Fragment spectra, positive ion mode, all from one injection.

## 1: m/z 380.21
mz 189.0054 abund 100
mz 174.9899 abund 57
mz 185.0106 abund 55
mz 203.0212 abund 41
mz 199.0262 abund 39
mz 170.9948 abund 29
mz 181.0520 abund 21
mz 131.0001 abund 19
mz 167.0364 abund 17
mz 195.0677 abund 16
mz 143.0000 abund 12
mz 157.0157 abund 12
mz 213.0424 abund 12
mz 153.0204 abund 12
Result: Likely metal adduct ion. (p = 0.54). tR 7.8 min.

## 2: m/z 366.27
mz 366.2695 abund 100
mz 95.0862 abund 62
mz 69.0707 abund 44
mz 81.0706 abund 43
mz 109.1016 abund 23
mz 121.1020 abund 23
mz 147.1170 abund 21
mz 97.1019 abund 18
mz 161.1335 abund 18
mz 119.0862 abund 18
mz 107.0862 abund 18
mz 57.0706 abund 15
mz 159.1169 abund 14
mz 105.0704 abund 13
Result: Fragments with one fitting formula: 119.0862 C9H11+, 109.1016 C8H13+, 107.0862 C8H11+, 105.0704 C8H9+, 97.1019 C7H13+, 95.0862 C7H11+, 81.0706 C6H9+, 69.0707 C5H9+, 57.0706 C4H9+. No confident formula. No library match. tR 7.8 min.

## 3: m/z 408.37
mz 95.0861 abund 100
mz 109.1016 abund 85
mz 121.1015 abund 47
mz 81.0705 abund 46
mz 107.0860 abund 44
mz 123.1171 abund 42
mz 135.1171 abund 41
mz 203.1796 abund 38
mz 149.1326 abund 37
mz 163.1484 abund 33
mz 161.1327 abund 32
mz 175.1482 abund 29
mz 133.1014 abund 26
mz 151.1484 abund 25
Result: Tentative composition C30H47+. What was isolated is the M+1 isotope of that ion. (p = 0.58). tR 7.8 min.

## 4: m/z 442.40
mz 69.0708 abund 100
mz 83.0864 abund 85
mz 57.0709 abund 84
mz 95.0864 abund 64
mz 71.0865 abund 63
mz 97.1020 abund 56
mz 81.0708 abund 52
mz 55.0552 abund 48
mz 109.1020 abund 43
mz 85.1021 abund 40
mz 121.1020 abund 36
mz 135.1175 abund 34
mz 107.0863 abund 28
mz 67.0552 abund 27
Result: A weak lead: MG 24:1, C27H52O4, [M+H]+. What was isolated is the M+1 isotope of that ion. (p = 0.76). tR 7.9 min.

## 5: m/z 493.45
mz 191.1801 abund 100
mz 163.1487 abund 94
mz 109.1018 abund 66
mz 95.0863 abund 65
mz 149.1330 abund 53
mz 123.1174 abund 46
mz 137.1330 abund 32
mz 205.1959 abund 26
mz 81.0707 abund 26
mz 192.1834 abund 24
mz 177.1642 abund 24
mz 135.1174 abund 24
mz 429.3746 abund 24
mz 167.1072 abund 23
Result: Fragments with one fitting formula: 163.1487 C12H19+, 137.1330 C10H17+, 109.1018 C8H13+, 95.0863 C7H11+, 81.0707 C6H9+. No confident formula. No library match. tR 7.8 min.

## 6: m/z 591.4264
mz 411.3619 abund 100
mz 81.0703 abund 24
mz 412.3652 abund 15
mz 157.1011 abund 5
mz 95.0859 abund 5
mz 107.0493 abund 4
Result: Fragments with one fitting formula: 81.0703 C6H9+. No confident formula. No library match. tR 7.8 min.

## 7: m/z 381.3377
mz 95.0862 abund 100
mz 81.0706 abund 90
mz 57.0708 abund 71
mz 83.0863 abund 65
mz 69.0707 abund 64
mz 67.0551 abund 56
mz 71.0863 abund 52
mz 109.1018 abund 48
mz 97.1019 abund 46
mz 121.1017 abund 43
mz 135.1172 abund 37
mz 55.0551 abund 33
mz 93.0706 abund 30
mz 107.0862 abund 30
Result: Fragments with one fitting formula: 109.1018 C8H13+, 107.0862 C8H11+, 97.1019 C7H13+, 95.0862 C7H11+, 93.0706 C7H9+, 83.0863 C6H11+, 81.0706 C6H9+, 71.0863 C5H11+, 69.0707 C5H9+, 67.0551 C5H7+, 57.0708 C4H9+, 55.0551 C4H7+. No confident formula. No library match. tR 7.9 min.

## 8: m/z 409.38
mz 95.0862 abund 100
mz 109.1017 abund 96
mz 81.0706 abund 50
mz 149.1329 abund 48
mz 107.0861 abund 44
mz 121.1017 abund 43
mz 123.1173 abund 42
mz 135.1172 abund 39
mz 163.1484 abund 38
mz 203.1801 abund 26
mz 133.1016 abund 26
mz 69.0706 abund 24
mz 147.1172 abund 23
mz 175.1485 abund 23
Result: Fragments with one fitting formula: 163.1484 C12H19+, 109.1017 C8H13+, 107.0861 C8H11+, 95.0862 C7H11+, 81.0706 C6H9+, 69.0706 C5H9+. No confident formula. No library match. tR 7.8 min.

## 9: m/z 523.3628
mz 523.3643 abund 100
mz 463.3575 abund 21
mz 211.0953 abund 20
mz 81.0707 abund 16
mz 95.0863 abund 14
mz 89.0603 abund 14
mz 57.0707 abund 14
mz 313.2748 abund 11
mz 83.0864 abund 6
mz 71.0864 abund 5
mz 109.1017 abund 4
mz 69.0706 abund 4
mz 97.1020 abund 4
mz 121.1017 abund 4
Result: Fragments with one fitting formula: 109.1017 C8H13+, 97.1020 C7H13+, 95.0863 C7H11+, 89.0603 C4H9O2+, 83.0864 C6H11+, 81.0707 C6H9+, 71.0864 C5H11+, 69.0706 C5H9+, 57.0707 C4H9+. No confident formula. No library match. tR 7.9 min.

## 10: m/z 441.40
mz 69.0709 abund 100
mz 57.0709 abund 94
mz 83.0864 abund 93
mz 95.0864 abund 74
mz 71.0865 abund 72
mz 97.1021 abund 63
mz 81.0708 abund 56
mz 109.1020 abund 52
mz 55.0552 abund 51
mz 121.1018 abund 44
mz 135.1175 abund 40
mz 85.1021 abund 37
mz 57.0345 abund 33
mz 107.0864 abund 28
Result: Fragments with one fitting formula: 109.1020 C8H13+, 107.0864 C8H11+, 97.1021 C7H13+, 95.0864 C7H11+, 85.1021 C6H13+, 83.0864 C6H11+, 81.0708 C6H9+, 71.0865 C5H11+. No confident formula. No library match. tR 7.9 min.

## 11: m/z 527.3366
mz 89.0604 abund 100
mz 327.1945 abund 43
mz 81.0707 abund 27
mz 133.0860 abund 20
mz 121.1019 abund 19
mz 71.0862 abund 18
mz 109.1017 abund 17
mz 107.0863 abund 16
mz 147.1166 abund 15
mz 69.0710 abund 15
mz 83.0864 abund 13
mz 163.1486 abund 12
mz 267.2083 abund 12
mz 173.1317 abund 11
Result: Fragments with one fitting formula: 163.1486 C12H19+, 109.1017 C8H13+, 107.0863 C8H11+, 89.0604 C4H9O2+, 83.0864 C6H11+, 81.0707 C6H9+, 71.0862 C5H11+. No confident formula. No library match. tR 7.9 min.

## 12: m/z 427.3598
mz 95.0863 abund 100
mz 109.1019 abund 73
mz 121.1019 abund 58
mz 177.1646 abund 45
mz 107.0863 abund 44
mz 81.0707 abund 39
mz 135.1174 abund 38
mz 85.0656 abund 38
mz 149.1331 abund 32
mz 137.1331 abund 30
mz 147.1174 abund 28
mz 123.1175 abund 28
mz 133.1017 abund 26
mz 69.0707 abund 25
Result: Fragments with one fitting formula: 137.1331 C10H17+, 109.1019 C8H13+, 107.0863 C8H11+, 95.0863 C7H11+, 85.0656 C5H9O+, 81.0707 C6H9+, 69.0707 C5H9+. No confident formula. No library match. tR 8.0 min.

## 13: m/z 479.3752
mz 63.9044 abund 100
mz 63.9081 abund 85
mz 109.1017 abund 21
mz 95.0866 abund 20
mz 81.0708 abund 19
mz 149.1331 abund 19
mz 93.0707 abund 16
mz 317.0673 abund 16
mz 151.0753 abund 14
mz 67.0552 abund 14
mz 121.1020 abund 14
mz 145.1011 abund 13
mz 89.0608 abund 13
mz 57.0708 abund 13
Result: Fragments with one fitting formula: 109.1017 C8H13+, 93.0707 C7H9+, 81.0708 C6H9+, 67.0552 C5H7+. No confident formula. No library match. tR 7.9 min.

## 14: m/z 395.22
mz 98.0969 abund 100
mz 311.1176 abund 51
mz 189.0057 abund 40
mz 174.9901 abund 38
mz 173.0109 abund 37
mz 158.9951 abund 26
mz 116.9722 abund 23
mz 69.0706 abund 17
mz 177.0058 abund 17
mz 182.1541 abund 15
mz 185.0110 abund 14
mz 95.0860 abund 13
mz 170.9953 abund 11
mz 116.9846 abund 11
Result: Fragments with one fitting formula: 98.0969 C6H12N+, 95.0860 C7H11+, 69.0706 C5H9+. No confident formula. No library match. tR 7.7 min.

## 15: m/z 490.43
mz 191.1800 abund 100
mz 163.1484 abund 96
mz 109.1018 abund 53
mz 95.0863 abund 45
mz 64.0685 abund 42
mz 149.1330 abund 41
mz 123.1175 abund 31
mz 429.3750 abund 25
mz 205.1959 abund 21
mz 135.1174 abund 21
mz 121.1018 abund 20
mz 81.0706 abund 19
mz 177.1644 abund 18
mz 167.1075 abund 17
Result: Fragments with one fitting formula: 167.1075 C10H15O2+, 163.1484 C12H19+, 109.1018 C8H13+, 95.0863 C7H11+, 81.0706 C6H9+. No confident formula. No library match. tR 7.8 min.

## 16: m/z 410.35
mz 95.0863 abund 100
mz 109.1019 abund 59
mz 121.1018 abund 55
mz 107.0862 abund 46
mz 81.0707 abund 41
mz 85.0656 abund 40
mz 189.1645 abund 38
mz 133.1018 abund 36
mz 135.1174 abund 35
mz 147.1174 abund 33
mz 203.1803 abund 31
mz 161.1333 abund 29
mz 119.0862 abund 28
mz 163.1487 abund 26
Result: The ion is C29H45O+. What was isolated is the M+1 isotope of that ion. (p = 0.97). tR 8.0 min.

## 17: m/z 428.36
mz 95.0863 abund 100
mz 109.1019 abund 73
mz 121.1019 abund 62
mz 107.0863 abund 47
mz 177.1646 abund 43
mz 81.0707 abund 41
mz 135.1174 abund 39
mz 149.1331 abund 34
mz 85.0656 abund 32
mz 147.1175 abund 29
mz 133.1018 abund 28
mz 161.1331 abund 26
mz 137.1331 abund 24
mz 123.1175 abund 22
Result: Tentative composition C29H47O2+. What was isolated is the M+1 isotope of that ion. (p = 0.73). tR 8.0 min.

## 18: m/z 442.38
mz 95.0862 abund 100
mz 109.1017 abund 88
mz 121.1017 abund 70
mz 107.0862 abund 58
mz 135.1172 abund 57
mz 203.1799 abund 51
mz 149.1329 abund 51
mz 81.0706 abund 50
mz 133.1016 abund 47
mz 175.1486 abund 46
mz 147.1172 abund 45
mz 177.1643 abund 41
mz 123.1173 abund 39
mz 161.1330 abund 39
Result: Fragments with one fitting formula: 109.1017 C8H13+, 107.0862 C8H11+, 95.0862 C7H11+, 81.0706 C6H9+. No confident formula. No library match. tR 7.8 min.

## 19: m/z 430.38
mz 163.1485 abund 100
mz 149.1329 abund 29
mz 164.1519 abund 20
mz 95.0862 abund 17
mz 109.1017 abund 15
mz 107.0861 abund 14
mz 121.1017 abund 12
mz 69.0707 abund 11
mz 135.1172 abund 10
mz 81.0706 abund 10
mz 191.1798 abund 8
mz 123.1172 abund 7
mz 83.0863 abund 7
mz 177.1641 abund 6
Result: Fragments with one fitting formula: 163.1485 C12H19+, 109.1017 C8H13+, 107.0861 C8H11+, 95.0862 C7H11+, 83.0863 C6H11+, 81.0706 C6H9+, 69.0707 C5H9+. No confident formula. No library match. tR 7.8 min.

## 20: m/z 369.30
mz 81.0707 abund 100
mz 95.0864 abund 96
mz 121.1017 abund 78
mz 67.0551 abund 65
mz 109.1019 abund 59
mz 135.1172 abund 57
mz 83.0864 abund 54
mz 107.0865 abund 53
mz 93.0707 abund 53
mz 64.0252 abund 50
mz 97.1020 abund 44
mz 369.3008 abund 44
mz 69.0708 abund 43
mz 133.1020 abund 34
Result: Fragments with one fitting formula: 109.1019 C8H13+, 107.0865 C8H11+, 97.1020 C7H13+, 95.0864 C7H11+, 93.0707 C7H9+, 83.0864 C6H11+, 81.0707 C6H9+, 69.0708 C5H9+, 67.0551 C5H7+. No confident formula. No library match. tR 8.0 min.

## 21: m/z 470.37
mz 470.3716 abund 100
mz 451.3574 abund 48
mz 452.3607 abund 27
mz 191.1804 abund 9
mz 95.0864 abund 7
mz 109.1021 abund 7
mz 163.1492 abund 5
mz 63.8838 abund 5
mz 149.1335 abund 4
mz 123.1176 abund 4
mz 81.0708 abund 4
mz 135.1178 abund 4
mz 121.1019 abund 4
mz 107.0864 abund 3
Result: Tentative composition C31H49O3+. What was isolated is the M+1 isotope of that ion. (p = 0.55). tR 7.8 min.

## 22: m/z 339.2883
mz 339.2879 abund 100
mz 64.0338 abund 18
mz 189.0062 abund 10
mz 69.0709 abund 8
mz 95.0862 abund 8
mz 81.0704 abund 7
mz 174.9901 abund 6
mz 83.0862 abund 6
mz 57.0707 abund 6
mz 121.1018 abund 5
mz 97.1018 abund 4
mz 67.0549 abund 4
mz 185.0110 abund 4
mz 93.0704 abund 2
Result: Fragments with one fitting formula: 97.1018 C7H13+, 95.0862 C7H11+, 93.0704 C7H9+, 83.0862 C6H11+, 81.0704 C6H9+, 67.0549 C5H7+, 57.0707 C4H9+. No confident formula. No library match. tR 7.9 min.

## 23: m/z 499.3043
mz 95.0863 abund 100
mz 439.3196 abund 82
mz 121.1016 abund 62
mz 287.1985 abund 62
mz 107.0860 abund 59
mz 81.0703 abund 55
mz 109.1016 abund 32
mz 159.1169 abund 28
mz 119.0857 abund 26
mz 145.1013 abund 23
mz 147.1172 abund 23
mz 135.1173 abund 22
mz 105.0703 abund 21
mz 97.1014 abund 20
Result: Fragments with one fitting formula: 119.0857 C9H11+, 109.1016 C8H13+, 107.0860 C8H11+, 105.0703 C8H9+, 97.1014 C7H13+, 95.0863 C7H11+, 81.0703 C6H9+. No confident formula. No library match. tR 7.9 min.

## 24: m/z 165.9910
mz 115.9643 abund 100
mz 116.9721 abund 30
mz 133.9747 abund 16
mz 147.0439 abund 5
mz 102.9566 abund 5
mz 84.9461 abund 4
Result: Likely inorganic or metal-containing ion. (p = 0.80). tR 7.7 min.

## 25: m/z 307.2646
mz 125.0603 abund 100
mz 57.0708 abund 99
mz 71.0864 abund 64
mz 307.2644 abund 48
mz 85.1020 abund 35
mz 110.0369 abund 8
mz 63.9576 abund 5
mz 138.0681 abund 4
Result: Fragments with one fitting formula: 125.0603 C7H9O2+, 85.1020 C6H13+, 71.0864 C5H11+. No confident formula. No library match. tR 8.0 min.

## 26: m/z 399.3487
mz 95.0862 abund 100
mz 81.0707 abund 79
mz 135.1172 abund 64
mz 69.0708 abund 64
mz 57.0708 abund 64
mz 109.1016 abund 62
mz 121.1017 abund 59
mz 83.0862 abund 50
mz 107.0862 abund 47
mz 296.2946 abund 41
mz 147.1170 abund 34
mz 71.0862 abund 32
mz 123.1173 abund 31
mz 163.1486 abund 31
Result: Fragments with one fitting formula: 163.1486 C12H19+, 109.1016 C8H13+, 107.0862 C8H11+, 95.0862 C7H11+, 83.0862 C6H11+, 81.0707 C6H9+, 71.0862 C5H11+, 69.0708 C5H9+, 57.0708 C4H9+. No confident formula. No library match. tR 7.9 min.

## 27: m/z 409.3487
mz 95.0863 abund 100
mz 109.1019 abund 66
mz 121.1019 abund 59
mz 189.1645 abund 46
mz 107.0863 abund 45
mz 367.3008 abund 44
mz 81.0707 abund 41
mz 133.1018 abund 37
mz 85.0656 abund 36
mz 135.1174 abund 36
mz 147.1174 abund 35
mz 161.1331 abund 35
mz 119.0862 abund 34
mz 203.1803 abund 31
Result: Fragments with one fitting formula: 119.0862 C9H11+, 109.1019 C8H13+, 107.0863 C8H11+, 95.0863 C7H11+, 85.0656 C5H9O+, 81.0707 C6H9+. No confident formula. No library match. tR 8.0 min.

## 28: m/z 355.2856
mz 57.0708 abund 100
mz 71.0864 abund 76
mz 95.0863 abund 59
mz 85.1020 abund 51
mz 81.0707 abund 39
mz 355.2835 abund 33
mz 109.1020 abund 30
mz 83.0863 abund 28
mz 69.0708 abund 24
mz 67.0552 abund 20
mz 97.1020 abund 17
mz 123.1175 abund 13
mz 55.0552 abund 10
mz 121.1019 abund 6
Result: Fragments with one fitting formula: 109.1020 C8H13+, 97.1020 C7H13+, 95.0863 C7H11+, 85.1020 C6H13+, 83.0863 C6H11+, 81.0707 C6H9+, 71.0864 C5H11+, 69.0708 C5H9+, 67.0552 C5H7+. No confident formula. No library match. tR 7.9 min.

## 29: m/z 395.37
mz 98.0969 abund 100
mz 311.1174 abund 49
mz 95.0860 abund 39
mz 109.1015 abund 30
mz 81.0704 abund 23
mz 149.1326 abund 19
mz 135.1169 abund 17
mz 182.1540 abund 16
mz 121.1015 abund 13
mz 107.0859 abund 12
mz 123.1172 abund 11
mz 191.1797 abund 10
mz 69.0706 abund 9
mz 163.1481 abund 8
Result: Fragments with one fitting formula: 163.1481 C12H19+, 109.1015 C8H13+, 107.0859 C8H11+, 98.0969 C6H12N+, 95.0860 C7H11+, 81.0704 C6H9+, 69.0706 C5H9+. No confident formula. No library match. tR 7.7 min.

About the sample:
Source: Euphorbiaceae
Acquired on: Q-Exactive Plus
Preparation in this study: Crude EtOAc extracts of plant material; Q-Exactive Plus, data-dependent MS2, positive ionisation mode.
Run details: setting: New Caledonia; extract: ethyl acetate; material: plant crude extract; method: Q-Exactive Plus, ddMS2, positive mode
Dataset: New Caledonian Euphorbiaceae part1
Keywords: euphorbiaceae, new-caledonia
